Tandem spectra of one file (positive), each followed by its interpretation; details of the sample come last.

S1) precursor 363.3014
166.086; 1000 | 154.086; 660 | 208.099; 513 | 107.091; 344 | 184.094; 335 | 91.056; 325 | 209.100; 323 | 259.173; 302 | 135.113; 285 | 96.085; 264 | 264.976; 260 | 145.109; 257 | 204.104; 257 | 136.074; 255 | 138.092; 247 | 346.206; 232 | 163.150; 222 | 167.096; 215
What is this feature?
Tentative composition C22H39N2O2+. Another ion of the same compound would help confirm this. Much of the strong signal is not assigned to this ion. Observed at 5.1 min.

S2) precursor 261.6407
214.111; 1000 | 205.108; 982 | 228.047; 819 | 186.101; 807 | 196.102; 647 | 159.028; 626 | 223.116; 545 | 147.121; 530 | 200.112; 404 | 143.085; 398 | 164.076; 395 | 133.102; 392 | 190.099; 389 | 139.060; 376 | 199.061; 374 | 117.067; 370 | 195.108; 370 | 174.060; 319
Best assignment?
No confident match or formula. Observed at 5.2 min.

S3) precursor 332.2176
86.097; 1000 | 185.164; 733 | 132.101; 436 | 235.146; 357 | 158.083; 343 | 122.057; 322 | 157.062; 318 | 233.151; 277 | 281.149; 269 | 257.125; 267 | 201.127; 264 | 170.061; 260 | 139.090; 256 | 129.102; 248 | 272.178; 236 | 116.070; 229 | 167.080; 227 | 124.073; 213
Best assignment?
Tentative composition C15H30N3O5+. A better scan would help confirm this. Estimated probability 0.82. Observed at 0.7 min.
Possible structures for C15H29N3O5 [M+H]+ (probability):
  Marimastat, CNC(=O)C(NC(=O)C(CC(C)C)C(O)C(=O)NO)C(C)(C)C, p=0.05
  Leu-Val-Thr, CC(C)CC(N)C(=O)NC(C(=O)NC(C(=O)O)C(C)O)C(C)C, p=0.05
  Ile-Ser-Ile, CCC(C)C(N)C(=O)NC(CO)C(=O)NC(C(=O)O)C(C)CC, p=0.03
  not listed, p=0.87

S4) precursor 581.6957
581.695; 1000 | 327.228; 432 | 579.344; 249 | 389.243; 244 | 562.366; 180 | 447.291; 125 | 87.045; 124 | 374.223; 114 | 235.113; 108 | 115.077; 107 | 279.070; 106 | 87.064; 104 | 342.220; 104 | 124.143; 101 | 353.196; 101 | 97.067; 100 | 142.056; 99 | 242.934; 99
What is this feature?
By mass alone: 115.077 C6H11O2+, 87.045 C4H7O2+. Observed at 8.6 min.

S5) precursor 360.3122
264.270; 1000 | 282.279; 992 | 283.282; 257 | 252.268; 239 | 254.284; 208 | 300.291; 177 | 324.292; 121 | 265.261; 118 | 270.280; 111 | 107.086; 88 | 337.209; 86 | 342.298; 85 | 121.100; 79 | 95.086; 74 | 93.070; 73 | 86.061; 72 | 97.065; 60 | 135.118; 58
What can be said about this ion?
Fragment formulas: 282.279 C18H36NO+, 264.270 C18H34N+, 254.284 C17H36N+, 252.268 C17H34N+. Tentatively the lipid Cer 20:0;O3 (C20H41NO4, [M+H]+). Estimated probability 0.67. Observed at 6.7 min.

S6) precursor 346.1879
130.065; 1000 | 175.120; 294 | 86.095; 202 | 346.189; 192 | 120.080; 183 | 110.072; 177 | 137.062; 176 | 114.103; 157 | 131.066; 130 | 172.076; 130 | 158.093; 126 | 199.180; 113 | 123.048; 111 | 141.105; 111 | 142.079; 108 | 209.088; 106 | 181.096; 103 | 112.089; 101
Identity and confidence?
By mass alone: 130.065 C9H8N+, 86.095 C5H12N+. Observed at 2.8 min.

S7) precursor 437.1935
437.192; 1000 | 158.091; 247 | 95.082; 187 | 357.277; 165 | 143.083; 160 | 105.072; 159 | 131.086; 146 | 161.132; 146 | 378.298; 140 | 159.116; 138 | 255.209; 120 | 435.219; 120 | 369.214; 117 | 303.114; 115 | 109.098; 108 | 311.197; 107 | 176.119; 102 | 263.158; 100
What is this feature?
Main product ions: 159.116 C12H15+, 131.086 C10H11+. Tentative composition C24H30NaO6+. Observed at 6.1 min.

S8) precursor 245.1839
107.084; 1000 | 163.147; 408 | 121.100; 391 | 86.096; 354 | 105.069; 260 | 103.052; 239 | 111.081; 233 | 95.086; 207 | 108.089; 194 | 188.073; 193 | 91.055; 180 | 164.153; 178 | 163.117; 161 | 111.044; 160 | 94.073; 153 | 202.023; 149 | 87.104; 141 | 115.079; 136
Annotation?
By mass alone: 86.096 C5H12N+. Observed at 3.4 min.

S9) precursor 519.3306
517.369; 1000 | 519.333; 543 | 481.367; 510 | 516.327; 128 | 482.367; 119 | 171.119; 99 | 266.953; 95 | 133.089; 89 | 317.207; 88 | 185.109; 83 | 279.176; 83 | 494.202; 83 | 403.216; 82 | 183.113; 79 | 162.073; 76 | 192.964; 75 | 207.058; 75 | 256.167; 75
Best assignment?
No confident match or formula. Observed at 7.3 min.

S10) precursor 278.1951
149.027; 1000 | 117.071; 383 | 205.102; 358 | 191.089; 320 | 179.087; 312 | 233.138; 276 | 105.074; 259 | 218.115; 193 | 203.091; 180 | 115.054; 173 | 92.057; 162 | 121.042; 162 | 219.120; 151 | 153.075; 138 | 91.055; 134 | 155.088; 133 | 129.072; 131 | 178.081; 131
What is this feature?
Neutral losses: C2H7N to 233.138, C3H9N to 219.120. By mass alone: 91.055 C7H7+. Observed at 8.0 min.

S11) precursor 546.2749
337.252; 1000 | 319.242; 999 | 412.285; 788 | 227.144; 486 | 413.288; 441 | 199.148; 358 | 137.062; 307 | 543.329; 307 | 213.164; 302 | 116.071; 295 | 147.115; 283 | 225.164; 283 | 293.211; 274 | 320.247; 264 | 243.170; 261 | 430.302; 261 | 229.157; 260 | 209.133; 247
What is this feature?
Tentative composition C26H44NO9S+. Estimated probability 0.59. Observed at 4.3 min.
Possible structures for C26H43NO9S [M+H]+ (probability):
  CC(CCC(=O)NCC(=O)O)C1CCC2C3C(O)CC4CC(OS(=O)(=O)O)CCC4(C)C3CC(O)C12C, p=0.23
  CC(CCC(=O)NCC(=O)O)C1CCC2C3C(OS(=O)(=O)O)CC4CC(O)CCC4(C)C3CC(O)C12C, p=0.19
  not listed, p=0.58

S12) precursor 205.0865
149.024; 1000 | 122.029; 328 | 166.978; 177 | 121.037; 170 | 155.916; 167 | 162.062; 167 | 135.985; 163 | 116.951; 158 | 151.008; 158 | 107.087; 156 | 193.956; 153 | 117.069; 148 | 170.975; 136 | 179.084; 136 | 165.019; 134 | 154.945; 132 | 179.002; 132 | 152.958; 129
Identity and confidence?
Assigned ions: 149.024 C8H5O3+, 117.069 C9H9+. Tentative composition C12H13O3+. Much of the strong signal is not assigned to this ion. Observed at 7.0 min.

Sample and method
Organism or sample type: Mus musculus
MS platform: maXis
Study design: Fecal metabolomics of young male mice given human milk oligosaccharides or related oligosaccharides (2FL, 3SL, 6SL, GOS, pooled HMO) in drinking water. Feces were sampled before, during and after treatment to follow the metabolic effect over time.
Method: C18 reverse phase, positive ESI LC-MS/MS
Treatment stage: Treatment
Material: feces
Time: day of treatment: d3
Treatment: pHMO in drinking water
Keywords: Metabolomics
MassIVE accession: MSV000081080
